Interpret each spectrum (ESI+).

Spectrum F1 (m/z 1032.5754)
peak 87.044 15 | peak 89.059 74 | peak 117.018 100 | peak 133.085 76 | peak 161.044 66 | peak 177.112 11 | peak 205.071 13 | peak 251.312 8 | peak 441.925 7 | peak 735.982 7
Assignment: By mass alone: 161.044 C6H9O5+, 133.085 C6H13O3+, 117.018 C4H5O4+, 89.059 C4H9O2+, 87.044 C4H7O2+. Often a marker: 133.085 (polyethylene glycol unit), 89.059 (polyethylene glycol unit); isomers are possible. Elutes at 9.4 min.

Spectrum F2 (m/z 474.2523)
peak 87.044 10 C4H7O2+ | peak 89.059 23 C4H9O2+ | peak 131.033 100 C5H7O4+ | peak 133.085 22 C6H13O3+ | peak 177.112 6 C8H17O4+
Assignment: Tentative composition C19H40NO12+. Elutes at 6.8 min.
Structure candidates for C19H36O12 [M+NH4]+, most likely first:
- O=C(CC(=O)OCCOCCOCCOCCO)OCCOCCOCCOCCO 0.42
- none of these 0.58

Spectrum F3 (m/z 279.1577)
peak 149.023 100 C8H5O3+ | peak 215.107 10 | peak 219.102 10 | peak 219.139 9 | peak 237.909 10 | peak 255.876 9 | peak 255.918 12 | peak 261.147 17 C16H21O3+ | peak 273.886 10 | peak 279.155 23
Assignment: C16H23O4+; most likely C16H22O4 as [M+H]+. No structure assigned. Likely class: Benzene and substituted derivatives. Elutes at 4.9 min.
Structure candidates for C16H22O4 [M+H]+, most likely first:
- Dibutyl phthalate, CCCCOC(=O)c1ccccc1C(=O)OCCCC 0.22
- Octyl hydrogen phthalate, CCCCCCCCOC(=O)c1ccccc1C(=O)O 0.07
- Diisobutyl phthalate, CC(C)COC(=O)c1ccccc1C(=O)OCC(C)C 0.06
- none of these 0.65

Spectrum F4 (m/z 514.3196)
peak 89.059 6 C4H9O2+ | peak 133.086 5 C6H13O3+ | peak 215.127 100 C11H19O4+ | peak 259.153 18 C13H23O5+ | peak 303.179 13 | peak 347.205 5
Assignment: C23H48NO11+; most likely C23H44O11 as [M+NH4]+. No structure assigned. Elutes at 10.1 min.
Structure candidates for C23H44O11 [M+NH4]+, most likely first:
- O=C(O)CCCCCCCC(=O)OCCOCCOCCOCCOCCOCCOCCO (in silico) 0.15
- O=C(CCCCCCCC(=O)OCCOCCOCCOCCO)OCCOCCOCCO (in silico) 0.07
- none of these 0.78

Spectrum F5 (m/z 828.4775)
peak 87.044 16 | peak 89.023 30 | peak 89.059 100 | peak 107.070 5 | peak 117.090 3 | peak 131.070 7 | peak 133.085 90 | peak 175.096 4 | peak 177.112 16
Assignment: By mass alone: 133.085 C6H13O3+, 131.070 C6H11O3+, 107.070 C4H11O3+, 89.059 C4H9O2+, 89.023 C3H5O3+, 87.044 C4H7O2+. Often a marker: 133.085 (polyethylene glycol unit), 89.059 (polyethylene glycol unit); isomers are possible. Elutes at 8.5 min.

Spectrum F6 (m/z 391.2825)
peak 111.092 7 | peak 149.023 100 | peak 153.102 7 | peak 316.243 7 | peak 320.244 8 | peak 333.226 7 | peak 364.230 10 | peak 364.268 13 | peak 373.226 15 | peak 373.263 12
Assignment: By mass alone: 153.102 C8H13N2O+. Elutes at 0.5 min.

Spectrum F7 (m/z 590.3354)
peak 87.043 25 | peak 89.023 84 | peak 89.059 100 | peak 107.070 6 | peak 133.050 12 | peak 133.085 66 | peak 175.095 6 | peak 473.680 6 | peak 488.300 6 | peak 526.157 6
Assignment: By mass alone: 133.085 C6H13O3+, 133.050 C5H9O4+, 107.070 C4H11O3+, 89.059 C4H9O2+, 89.023 C3H5O3+, 87.043 C4H7O2+. Often a marker: 133.085 (polyethylene glycol unit), 89.059 (polyethylene glycol unit); isomers are possible. Elutes at 8.6 min.

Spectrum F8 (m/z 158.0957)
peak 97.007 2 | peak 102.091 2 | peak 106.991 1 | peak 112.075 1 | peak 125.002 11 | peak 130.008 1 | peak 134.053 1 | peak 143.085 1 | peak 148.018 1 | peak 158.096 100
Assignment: By mass alone: 143.085 C11H11+. Elutes at 0.8 min.

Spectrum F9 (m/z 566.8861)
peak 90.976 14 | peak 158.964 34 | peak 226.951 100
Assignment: Reads as inorganic or metal-containing ion. Elutes at 0.6 min.

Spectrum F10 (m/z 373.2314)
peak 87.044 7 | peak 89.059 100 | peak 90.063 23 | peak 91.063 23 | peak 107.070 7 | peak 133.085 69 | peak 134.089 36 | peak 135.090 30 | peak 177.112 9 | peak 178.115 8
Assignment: By mass alone: 133.085 C6H13O3+, 107.070 C4H11O3+, 89.059 C4H9O2+, 87.044 C4H7O2+. Often a marker: 133.085 (polyethylene glycol unit), 89.059 (polyethylene glycol unit); isomers are possible. Elutes at 4.2 min.

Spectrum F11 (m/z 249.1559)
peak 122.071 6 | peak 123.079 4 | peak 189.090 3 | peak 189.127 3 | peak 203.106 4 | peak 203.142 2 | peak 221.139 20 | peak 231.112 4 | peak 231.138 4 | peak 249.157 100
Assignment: Tentative composition C12H22N2NaO2+. This ion alone may not settle the call. Elutes at 0.7 min.

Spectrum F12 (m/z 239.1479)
peak 89.059 100 C4H9O2+ | peak 107.070 13 C4H11O3+ | peak 133.086 68 C6H13O3+ | peak 151.097 8 C6H15O4+ | peak 179.106 16 | peak 193.087 8 | peak 193.122 11 | peak 197.119 8 | peak 221.116 19 | peak 239.148 31 C10H23O6+ (precursor)
Assignment: Tentatively pentaethylene glycol, OCCOCCOCCOCCOCCO (C10H22O6, [M+H]+). The call may need more than this one scan. Elutes at 3.4 min.
Structure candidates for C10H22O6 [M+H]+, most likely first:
- pentaethylene glycol, OCCOCCOCCOCCOCCO 0.61
- none of these 0.39

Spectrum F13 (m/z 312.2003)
peak 87.044 82 C4H7O2+ | peak 89.059 74 C4H9O2+ | peak 103.075 17 C5H11O2+ | peak 131.070 64 C6H11O3+ | peak 133.085 100 C6H13O3+ | peak 175.096 61 | peak 177.112 23 C8H17O4+ | peak 209.138 21 C9H21O5+ | peak 219.122 12 C10H19O5+ | peak 312.201 42 C13H30NO7+ (precursor)
Assignment: C13H30NO7+; most likely C13H26O7 as [M+NH4]+. No structure assigned. Elutes at 5.0 min.
Structure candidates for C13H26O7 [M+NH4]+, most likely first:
- COCCOCCOCCOCCOCCC(=O)OC 0.29
- OCCOCCOCCOCCOCCOCC1CO1 0.04
- COCCOCCOCCOCCOCCOCC=O 0.04
- none of these 0.63

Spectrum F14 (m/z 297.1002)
peak 122.071 71 C6H8N3+ | peak 188.119 3 | peak 233.084 2 | peak 233.135 2 | peak 269.106 11 C11H17N4O2S+ | peak 279.096 2 | peak 297.101 100 C12H17N4O3S+ (precursor)
Assignment: Tentative composition C12H17N4O3S+. Elutes at 0.9 min.

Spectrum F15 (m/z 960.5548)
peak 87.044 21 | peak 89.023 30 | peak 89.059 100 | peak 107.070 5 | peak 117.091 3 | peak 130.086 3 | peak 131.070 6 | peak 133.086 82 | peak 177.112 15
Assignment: By mass alone: 133.086 C6H13O3+, 131.070 C6H11O3+, 89.059 C4H9O2+, 89.023 C3H5O3+, 87.044 C4H7O2+. Often a marker: 133.086 (polyethylene glycol unit), 89.059 (polyethylene glycol unit); isomers are possible. Elutes at 9.1 min.

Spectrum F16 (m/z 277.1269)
peak 149.022 15 C8H5O3+ | peak 157.049 100 C7H9O4+ | peak 189.128 9 | peak 217.086 9 | peak 217.121 14 | peak 231.101 9 | peak 231.137 16 | peak 235.169 17 | peak 259.132 25 | peak 259.169 11
Assignment: [M+H]+ of C12H20O7; probably Triethyl citrate, CCOC(=O)CC(O)(CC(=O)OCC)C(=O)OCC or a near isomer. Elutes at 3.7 min.
Structure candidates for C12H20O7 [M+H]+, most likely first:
- Triethyl citrate, CCOC(=O)CC(O)(CC(=O)OCC)C(=O)OCC 0.29
- diethyl 3-hydroxy-3-(2-methoxyacetyl)pentanedioate, CCOC(=O)CC(O)(CC(=O)OCC)C(=O)COC 0.03
- none of these 0.68

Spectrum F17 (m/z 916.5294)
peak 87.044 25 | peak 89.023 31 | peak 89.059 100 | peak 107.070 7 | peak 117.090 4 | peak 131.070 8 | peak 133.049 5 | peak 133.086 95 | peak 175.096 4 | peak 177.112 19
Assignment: By mass alone: 133.086 C6H13O3+, 131.070 C6H11O3+, 107.070 C4H11O3+, 89.059 C4H9O2+, 89.023 C3H5O3+, 87.044 C4H7O2+. Often a marker: 133.086 (polyethylene glycol unit), 89.059 (polyethylene glycol unit); isomers are possible. Elutes at 8.9 min.

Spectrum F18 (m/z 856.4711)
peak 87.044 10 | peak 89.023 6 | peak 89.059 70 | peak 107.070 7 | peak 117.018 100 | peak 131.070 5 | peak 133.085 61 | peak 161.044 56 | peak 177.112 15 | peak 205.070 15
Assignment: By mass alone: 161.044 C6H9O5+, 133.085 C6H13O3+, 107.070 C4H11O3+, 89.059 C4H9O2+, 89.023 C3H5O3+, 87.044 C4H7O2+. Often a marker: 133.085 (polyethylene glycol unit), 89.059 (polyethylene glycol unit); isomers are possible. Elutes at 8.6 min.

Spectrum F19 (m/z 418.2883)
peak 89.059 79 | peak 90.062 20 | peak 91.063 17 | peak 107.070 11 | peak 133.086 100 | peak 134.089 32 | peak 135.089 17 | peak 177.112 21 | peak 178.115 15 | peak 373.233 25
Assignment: By mass alone: 133.086 C6H13O3+, 107.070 C4H11O3+, 89.059 C4H9O2+. Often a marker: 133.086 (polyethylene glycol unit), 89.059 (polyethylene glycol unit); isomers are possible. Elutes at 4.2 min.

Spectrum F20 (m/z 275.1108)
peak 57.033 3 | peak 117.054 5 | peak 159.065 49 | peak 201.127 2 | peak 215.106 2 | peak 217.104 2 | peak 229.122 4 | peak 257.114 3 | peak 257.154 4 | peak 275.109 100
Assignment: Formula candidates: C12H19O7+ (43% of fragment height). By mass alone: 159.065 C7H11O4+, 117.054 C5H9O3+, 57.033 C3H5O+. Elutes at 2.3 min.

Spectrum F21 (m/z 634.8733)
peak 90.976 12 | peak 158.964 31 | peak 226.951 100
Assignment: Reads as inorganic or metal-containing ion. Elutes at 0.6 min.

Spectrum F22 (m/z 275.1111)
peak 57.033 7 C3H5O+ | peak 117.054 9 C5H9O3+ | peak 159.065 100 C7H11O4+ | peak 215.106 6 | peak 215.142 5 | peak 229.123 7 | peak 229.158 7 | peak 233.154 3 | peak 257.116 7 | peak 257.153 9
Assignment: Tentative composition C12H19O7+. Elutes at 1.0 min.
Structure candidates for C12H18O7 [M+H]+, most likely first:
- 2,3-diacetyloxypropyl 4-oxopentanoate, CC(=O)CCC(=O)OCC(COC(C)=O)OC(C)=O 0.09
- CC(=O)CCC(=O)OC(COC(C)=O)COC(C)=O (in silico) 0.08
- none of these 0.83

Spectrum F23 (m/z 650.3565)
peak 87.044 3 | peak 89.059 21 C4H9O2+ | peak 131.033 100 C5H7O4+ | peak 133.085 17 C6H13O3+ | peak 177.112 3
Assignment: Tentatively COC(=O)COCCOCCOCCOCCOCCOCCOCCOCCOCCOCCOCCOCC(=O)O (C27H52O16, [M+NH4]+). Likely class: Carboxylic acids and derivatives. A better scan would help confirm this. Elutes at 8.3 min.
Structure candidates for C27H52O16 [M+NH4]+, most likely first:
- COC(=O)COCCOCCOCCOCCOCCOCCOCCOCCOCCOCCOCCOCC(=O)O 0.56
- none of these 0.44

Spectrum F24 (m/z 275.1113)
peak 57.033 6 C3H5O+ | peak 117.054 9 C5H9O3+ | peak 159.065 100 C7H11O4+ | peak 215.106 7 | peak 215.144 4 | peak 229.159 4 | peak 257.117 7 | peak 257.153 6 | peak 257.192 3 | peak 275.107 4
Assignment: Tentative composition C12H19O7+. Elutes at 3.0 min.
Structure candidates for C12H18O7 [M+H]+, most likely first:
- 2,3-diacetyloxypropyl 4-oxopentanoate, CC(=O)CCC(=O)OCC(COC(C)=O)OC(C)=O 0.09
- CC(=O)CCC(=O)OC(COC(C)=O)COC(C)=O (in silico) 0.08
- none of these 0.83

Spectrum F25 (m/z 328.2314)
peak 89.059 87 C4H9O2+ | peak 98.984 14 | peak 133.086 100 C6H13O3+ | peak 158.118 30 C8H16NO2+ | peak 159.083 9 | peak 176.128 19 C8H18NO3+ | peak 177.112 37 C8H17O4+ | peak 195.122 9 C8H19O5+ | peak 209.158 9 | peak 283.175 76 C12H27O7+
Assignment: Tentative composition C14H34NO7+. Likely class: Organooxygen compounds. Elutes at 2.1 min.

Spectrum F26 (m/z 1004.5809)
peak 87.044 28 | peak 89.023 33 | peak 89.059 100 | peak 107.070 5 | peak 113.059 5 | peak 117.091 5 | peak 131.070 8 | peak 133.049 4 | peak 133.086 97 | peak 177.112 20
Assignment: By mass alone: 133.086 C6H13O3+, 131.070 C6H11O3+, 117.091 C6H13O2+, 113.059 C6H9O2+, 107.070 C4H11O3+, 89.059 C4H9O2+, 89.023 C3H5O3+, 87.044 C4H7O2+. Often a marker: 133.086 (polyethylene glycol unit), 89.059 (polyethylene glycol unit); isomers are possible. Elutes at 9.3 min.

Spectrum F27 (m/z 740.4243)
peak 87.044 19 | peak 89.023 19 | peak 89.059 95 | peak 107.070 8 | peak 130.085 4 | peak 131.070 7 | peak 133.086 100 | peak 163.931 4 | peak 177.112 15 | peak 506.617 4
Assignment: By mass alone: 133.086 C6H13O3+, 131.070 C6H11O3+, 107.070 C4H11O3+, 89.059 C4H9O2+, 89.023 C3H5O3+, 87.044 C4H7O2+. Often a marker: 133.086 (polyethylene glycol unit), 89.059 (polyethylene glycol unit); isomers are possible. Elutes at 8.0 min.

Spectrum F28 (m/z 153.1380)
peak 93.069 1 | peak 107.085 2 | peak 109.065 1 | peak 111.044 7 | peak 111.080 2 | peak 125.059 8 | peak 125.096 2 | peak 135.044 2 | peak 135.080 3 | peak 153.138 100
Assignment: Tentative composition C9H17N2+. The call may need more than this one scan. Elutes at 1.1 min.

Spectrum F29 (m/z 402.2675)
peak 87.044 7 C4H7O2+ | peak 89.059 78 C4H9O2+ | peak 103.038 16 C4H7O3+ | peak 107.070 7 C4H11O3+ | peak 131.070 5 C6H11O3+ | peak 133.085 100 C6H13O3+ | peak 177.111 31 C8H17O4+ | peak 283.173 4 C12H27O7+ | peak 327.200 4 C14H31O8+ | peak 371.227 17 C16H35O9+
Assignment: Tentatively COCCOCCOCCOCCOCCOCCOCCOCCO (C17H36O9, [M+NH4]+). Elutes at 4.3 min.
Structure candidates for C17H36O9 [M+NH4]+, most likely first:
- COCCOCCOCCOCCOCCOCCOCCOCCO 0.56
- none of these 0.44

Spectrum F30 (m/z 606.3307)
peak 87.044 6 C4H7O2+ | peak 89.059 20 C4H9O2+ | peak 131.034 100 C5H7O4+ | peak 133.086 18 C6H13O3+ | peak 177.112 3
Assignment: Tentatively COC(=O)COCCOCCOCCOCCOCCOCCOCCOCCOCCOCCOCC(=O)O (C25H48O15, [M+NH4]+). A better scan would help confirm this. Elutes at 7.9 min.
Structure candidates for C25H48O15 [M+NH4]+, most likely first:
- COC(=O)COCCOCCOCCOCCOCCOCCOCCOCCOCCOCCOCC(=O)O 0.53
- none of these 0.47

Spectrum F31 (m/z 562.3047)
peak 87.044 18 C4H7O2+ | peak 89.059 23 C4H9O2+ | peak 131.034 100 C5H7O4+ | peak 133.086 23 C6H13O3+ | peak 177.112 5 C8H17O4+
Assignment: C23H48NO14+; most likely C23H44O14 as [M+NH4]+. No structure assigned. A better scan would help confirm this. Elutes at 7.6 min.
Structure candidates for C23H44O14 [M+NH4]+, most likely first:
- COC(=O)COCCOCCOCCOCCOCCOCCOCCOCCOCCOCC(=O)O 0.44
- none of these 0.56

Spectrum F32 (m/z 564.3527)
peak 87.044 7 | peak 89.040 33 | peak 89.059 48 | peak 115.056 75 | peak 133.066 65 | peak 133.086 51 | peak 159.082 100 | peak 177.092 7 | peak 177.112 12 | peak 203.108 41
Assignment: By mass alone: 133.086 C6H13O3+, 89.059 C4H9O2+, 87.044 C4H7O2+. Often a marker: 133.086 (polyethylene glycol unit), 89.059 (polyethylene glycol unit); isomers are possible. Elutes at 5.8 min.

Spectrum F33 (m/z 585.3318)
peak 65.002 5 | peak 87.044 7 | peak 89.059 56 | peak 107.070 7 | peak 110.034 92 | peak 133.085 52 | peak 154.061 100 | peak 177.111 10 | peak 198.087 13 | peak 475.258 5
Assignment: By mass alone: 154.061 C6H8N3O2+, 133.085 C6H13O3+, 110.034 C4H4N3O+, 107.070 C4H11O3+, 89.059 C4H9O2+, 87.044 C4H7O2+. Often a marker: 133.085 (polyethylene glycol unit), 89.059 (polyethylene glycol unit); isomers are possible. Elutes at 6.8 min.

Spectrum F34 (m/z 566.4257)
peak 114.091 4 C6H12NO+ | peak 209.164 17 C12H21N2O+ | peak 228.159 7 C12H22NO3+ | peak 322.248 27 C18H32N3O2+ | peak 339.274 5 C18H35N4O2+ | peak 341.243 9 C18H33N2O4+ | peak 435.332 32 C24H43N4O3+ | peak 453.342 11 C24H45N4O4+ | peak 548.415 82 C30H54N5O4+ | peak 566.426 100 C30H56N5O5+ (precursor)
Assignment: C30H56N5O5+; most likely C30H55N5O5 as [M+H]+. No structure assigned. Elutes at 6.9 min.
Structure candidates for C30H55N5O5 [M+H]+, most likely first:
- O=C1CCCCCNC(=O)CCCCCNC(=O)CCCCCNC(=O)CCCCCNC(=O)CCCCCN1 0.45
- none of these 0.55

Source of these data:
Acquired on: LTQ Orbitrap Elite
Run type: blank
Study: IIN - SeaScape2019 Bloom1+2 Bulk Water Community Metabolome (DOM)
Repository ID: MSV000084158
